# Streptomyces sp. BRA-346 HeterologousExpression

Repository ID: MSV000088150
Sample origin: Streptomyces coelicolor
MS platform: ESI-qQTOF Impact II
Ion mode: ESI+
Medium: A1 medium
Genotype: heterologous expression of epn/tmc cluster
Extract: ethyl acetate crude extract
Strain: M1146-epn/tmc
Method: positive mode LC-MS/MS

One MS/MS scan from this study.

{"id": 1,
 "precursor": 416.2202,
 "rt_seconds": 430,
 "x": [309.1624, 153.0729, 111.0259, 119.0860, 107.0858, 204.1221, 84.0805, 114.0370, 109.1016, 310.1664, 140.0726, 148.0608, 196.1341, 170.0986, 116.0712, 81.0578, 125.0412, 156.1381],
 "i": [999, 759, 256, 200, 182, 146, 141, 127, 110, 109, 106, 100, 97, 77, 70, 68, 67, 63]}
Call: Small ions: 119.0860 C9H11+, 116.0712 C5H10NO2+, 109.1016 C8H13+, 107.0858 C8H11+, 84.0805 C5H10N+. Tentative formulas, best first: C19H34N3O5S+, score 0.14. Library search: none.
